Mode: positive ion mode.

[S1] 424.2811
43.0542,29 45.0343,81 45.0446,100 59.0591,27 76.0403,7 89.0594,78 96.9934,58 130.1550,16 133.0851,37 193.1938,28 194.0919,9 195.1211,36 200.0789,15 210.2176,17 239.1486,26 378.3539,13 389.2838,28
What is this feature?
Small ions: 89.0594 C4H9O2+, 45.0343 C2H5O+, 43.0542 C3H7+. Possible markers: 89.0594 (polyethylene glycol unit). Formula: undetermined. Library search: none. Retention time: 817 s.

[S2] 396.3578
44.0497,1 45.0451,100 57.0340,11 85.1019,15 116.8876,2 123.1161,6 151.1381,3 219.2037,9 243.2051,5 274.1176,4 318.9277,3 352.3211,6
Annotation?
Formula candidates: C23H46N3O2+ (score 0.75, explains 72%). The first would be C23H45N3O2 as [M+H]+. If C23H46N3O2+: assigned ions: 352.3211 C22H42NO2+, 243.2051 C13H27N2O2+, 123.1161 C9H15+, 85.1019 C6H13+, 57.0340 C3H5O+. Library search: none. Retention time: 834 s.

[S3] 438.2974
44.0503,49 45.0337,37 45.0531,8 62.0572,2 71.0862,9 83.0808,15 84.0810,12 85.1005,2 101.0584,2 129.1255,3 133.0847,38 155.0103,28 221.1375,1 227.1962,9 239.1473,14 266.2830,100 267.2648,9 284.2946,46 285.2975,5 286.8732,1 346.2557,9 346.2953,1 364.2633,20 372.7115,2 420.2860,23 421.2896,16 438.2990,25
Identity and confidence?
Likely the lipid LPE O-16:1 (C21H44NO6P, [M+H]+). Retention time: 855 s.
Assigned peaks: 44.0503 = C2H6N+ | 45.0337 = C2H5O+ | 71.0862 = C5H11+ | 84.0810 = C5H10N+ | 155.0103 = C3H8O5P+ | 266.2830 = C18H36N+ | 284.2946 = C18H38NO+ | 420.2860 = C21H43NO5P+ loss of H2O | 438.2990 = C21H45NO6P+ precursor

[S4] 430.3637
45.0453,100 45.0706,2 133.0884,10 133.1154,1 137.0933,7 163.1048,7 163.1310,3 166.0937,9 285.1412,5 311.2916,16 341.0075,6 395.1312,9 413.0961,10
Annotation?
Formula candidates: C23H48N3O4+ (score 0.33, explains 58%). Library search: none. Retention time: 844 s.

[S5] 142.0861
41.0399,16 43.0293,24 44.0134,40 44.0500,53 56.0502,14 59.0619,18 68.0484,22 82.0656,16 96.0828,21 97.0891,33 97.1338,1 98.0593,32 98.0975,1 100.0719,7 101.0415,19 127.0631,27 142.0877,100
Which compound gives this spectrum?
Mass differences fit C2H4O2 to 82.0656. Formula candidates: C7H12NO2+ (score 0.77, explains 55%). The first would be C7H11NO2 as [M+H]+. If C7H12NO2+: fragment formulas: 98.0593 C5H8NO+, 82.0656 C5H8N+, 56.0502 C3H6N+, 44.0500 C2H6N+, 44.0134 CH2NO+. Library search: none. Retention time: 832 s.

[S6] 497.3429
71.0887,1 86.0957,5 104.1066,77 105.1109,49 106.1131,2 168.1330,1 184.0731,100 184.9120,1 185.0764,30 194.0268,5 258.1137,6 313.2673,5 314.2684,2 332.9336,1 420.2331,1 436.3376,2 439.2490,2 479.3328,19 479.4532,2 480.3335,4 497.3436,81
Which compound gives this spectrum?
The ion is C24H51NO7P+. Class: Glycerophospholipids. The selected precursor is its M+1 isotope peak. Retention time: 784 s.

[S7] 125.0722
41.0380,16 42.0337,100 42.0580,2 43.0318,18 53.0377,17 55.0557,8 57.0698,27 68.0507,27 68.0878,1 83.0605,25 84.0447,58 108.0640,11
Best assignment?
Mass differences fit C2H2O to 83.0605. Small ions: 84.0447 C4H6NO+, 83.0605 C4H7N2+, 57.0698 C4H9+, 42.0337 C2H4N+, 41.0380 C3H5+. Possible markers: 84.0447 (glutamate or glutamine fragment). Formula: undetermined. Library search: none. Retention time: 825 s.

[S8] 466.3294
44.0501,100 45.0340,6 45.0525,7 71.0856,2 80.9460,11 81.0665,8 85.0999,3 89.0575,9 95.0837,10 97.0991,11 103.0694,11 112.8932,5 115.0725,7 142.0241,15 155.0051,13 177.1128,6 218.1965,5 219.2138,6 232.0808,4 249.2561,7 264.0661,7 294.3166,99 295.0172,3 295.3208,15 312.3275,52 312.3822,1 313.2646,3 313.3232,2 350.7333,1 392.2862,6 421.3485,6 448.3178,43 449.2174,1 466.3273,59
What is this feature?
Likely the lipid LPE O-18:1 (C23H48NO6P, [M+H]+). Retention time: 840 s.
Assigned peaks: 44.0501 = C2H6N+ | 45.0340 = C2H5O+ | 249.2561 = C18H33+ | 294.3166 = C20H40N+ | 312.3275 = C20H42NO+ | 448.3178 = C23H47NO5P+ loss of H2O | 466.3273 = C23H49NO6P+ precursor

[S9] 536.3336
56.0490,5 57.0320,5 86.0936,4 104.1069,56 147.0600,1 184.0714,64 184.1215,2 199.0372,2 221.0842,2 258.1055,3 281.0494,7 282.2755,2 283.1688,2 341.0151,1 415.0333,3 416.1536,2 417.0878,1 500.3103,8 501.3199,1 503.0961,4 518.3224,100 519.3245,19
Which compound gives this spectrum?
Ion C26H51NO8P+, likely [M+H]+ of C26H50NO8P; structure open. Class: Glycerophospholipids. Retention time: 850 s.
Assigned peaks: 56.0490 = C3H6N+ | 104.1069 = C5H14NO+ | 500.3103 = C26H47NO6P+ loss of 2 H2O | 518.3224 = C26H49NO7P+ loss of H2O

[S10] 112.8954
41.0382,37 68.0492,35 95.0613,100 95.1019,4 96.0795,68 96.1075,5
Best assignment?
Formula: undetermined. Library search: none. Retention time: 836 s.

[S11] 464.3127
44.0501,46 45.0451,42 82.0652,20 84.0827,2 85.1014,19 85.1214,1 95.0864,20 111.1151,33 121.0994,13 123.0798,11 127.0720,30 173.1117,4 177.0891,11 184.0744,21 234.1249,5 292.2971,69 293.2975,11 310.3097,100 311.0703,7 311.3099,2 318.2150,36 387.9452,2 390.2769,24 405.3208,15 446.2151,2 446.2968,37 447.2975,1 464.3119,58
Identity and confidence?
A weak lead: LPE O-18:2, C23H46NO6P, [M+H]+. Retention time: 841 s.

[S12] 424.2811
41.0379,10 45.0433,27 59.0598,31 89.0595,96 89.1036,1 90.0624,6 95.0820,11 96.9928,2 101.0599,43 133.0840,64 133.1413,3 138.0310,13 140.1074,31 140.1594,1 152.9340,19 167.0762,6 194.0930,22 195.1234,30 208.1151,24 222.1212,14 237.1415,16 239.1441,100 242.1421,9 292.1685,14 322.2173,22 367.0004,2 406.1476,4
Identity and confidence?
Small ions: 140.1074 C8H14NO+, 101.0599 C5H9O2+, 89.0595 C4H9O2+, 59.0598 C2H7N2+, 41.0379 C3H5+. Possible markers: 89.0595 (polyethylene glycol unit). Formula: undetermined. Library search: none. Retention time: 785 s.

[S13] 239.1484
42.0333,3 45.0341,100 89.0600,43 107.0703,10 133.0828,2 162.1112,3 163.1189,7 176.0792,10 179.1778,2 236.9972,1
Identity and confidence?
Likely pentaethylene glycol, OCCOCCOCCOCCOCCO or a close isomer (C10H22O6, [M+H]+). Class: Organooxygen compounds. Retention time: 782 s.
Possible structures for C10H22O6 [M+H]+ (probability): pentaethylene glycol, OCCOCCOCCOCCOCCO, p=0.32 | not listed, p=0.68
Assigned peaks: 45.0341 = C2H5O+ | 89.0600 = C4H9O2+ | 107.0703 = C4H11O3+

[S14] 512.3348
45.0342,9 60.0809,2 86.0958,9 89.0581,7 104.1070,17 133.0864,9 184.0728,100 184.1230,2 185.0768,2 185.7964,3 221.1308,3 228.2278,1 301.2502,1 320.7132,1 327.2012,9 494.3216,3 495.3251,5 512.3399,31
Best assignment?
A weak lead: LPC 16:0;O, C24H50NO8P, [M+H]+. Retention time: 833 s.
Assigned peaks: 45.0342 = C2H5O+ | 86.0958 = C5H12N+ | 104.1070 = C5H14NO+ | 133.0864 = C6H13O3+ | 184.0728 = C5H15NO4P+ | 512.3399 = C24H51NO8P+ precursor

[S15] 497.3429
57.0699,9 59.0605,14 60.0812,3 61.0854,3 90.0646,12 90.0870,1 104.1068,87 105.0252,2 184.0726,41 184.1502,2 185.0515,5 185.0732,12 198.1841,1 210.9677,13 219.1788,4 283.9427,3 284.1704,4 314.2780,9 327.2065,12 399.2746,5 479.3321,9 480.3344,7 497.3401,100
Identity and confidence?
The ion is C24H51NO7P+. Class: Glycerophospholipids. The selected precursor is its M+1 isotope peak. Retention time: 811 s.

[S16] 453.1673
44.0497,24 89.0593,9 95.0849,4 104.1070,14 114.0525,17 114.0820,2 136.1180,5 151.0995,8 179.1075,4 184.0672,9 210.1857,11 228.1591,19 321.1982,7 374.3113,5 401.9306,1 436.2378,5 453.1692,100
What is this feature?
Small ions: 104.1070 C5H14NO+, 95.0849 C7H11+, 89.0593 C4H9O2+, 44.0497 C2H6N+. Possible markers: 104.1070 (choline), 89.0593 (polyethylene glycol unit). Formula: undetermined. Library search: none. Retention time: 798 s.

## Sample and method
Species: Homo sapiens
Acquired on: 6545 Q-TOF LC/MS
Dose: 5 uL injection
Data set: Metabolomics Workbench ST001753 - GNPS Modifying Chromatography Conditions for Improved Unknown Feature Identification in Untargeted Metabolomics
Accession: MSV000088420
